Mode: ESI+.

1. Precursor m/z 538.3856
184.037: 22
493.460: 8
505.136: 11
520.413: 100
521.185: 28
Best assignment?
Best ion formula, uncertain: C27H57NO7P+. Some main peaks are unassigned, so the spectrum may be mixed. It comes off at 1506 s.

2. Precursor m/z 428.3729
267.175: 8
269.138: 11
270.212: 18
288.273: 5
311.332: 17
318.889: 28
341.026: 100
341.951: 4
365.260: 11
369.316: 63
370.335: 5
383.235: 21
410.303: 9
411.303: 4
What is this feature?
Best ion formula, uncertain: C25H50NO4+. Some main peaks are unassigned, so the spectrum may be mixed. It comes off at 1507 s.

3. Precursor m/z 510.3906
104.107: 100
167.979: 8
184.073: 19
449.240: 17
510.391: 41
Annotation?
A weak lead: LPC O-18:0, C26H56NO6P, [M+H]+. It comes off at 1514 s.
Fragment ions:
  510.391 C26H57NO6P+ (precursor)
  184.073 C5H15NO4P+
  104.107 C5H14NO+

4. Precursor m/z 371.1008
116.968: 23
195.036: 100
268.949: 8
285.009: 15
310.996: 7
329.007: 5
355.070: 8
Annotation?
Reads as siloxane background ion. A better scan would help confirm this. It comes off at 1521 s.

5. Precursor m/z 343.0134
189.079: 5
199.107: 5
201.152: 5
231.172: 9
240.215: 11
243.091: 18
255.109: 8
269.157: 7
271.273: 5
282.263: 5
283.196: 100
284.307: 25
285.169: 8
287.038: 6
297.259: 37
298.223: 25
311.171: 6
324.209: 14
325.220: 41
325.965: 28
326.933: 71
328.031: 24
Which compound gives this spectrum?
Reads as inorganic or metal-containing ion. A better scan would help confirm this. It comes off at 1531 s.

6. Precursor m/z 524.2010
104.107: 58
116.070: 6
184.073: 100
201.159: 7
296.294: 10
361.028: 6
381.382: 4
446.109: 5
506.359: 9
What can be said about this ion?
Small ions: 116.070 C5H10NO2+, 104.107 C5H14NO+. Possible markers: 104.107 (choline). Tentative formulas, best first: C27H30N3O8+, score 0.15. It comes off at 1540 s.

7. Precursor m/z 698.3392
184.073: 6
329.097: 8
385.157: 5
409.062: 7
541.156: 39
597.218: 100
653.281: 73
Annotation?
Mass differences fit C2H7N to 653.281. Tentative formulas, best first: C34H52NO14+, score 0.10. It comes off at 1555 s.

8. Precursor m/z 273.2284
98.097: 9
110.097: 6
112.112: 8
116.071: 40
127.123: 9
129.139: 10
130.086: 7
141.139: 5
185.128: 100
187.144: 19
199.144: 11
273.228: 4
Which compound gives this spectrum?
Ion C13H29N4O2+, likely [M+H]+ of C13H28N4O2; structure open. It comes off at 1561 s.
Fragment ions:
  273.228 C13H29N4O2+ (precursor)
  199.144 C10H19N2O2+ (loss of C3H10N2)
  187.144 C9H19N2O2+ (loss of C4H10N2)
  185.128 C9H17N2O2+ (loss of C4H12N2)
  141.139 C8H17N2+
  130.086 C6H12NO2+
  129.139 C7H17N2+
  127.123 C7H15N2+
  116.071 C5H10NO2+
  112.112 C7H14N+
  110.097 C7H12N+
  98.097 C6H12N+

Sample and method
Organism: Mus musculus
Instrument: LTQ Orbitrap Velos Pro
Run details: time: 7 days; material: lung; method: lipidomics LC-MS/MS positive mode, LTQ Orbitrap Velos Pro
Study: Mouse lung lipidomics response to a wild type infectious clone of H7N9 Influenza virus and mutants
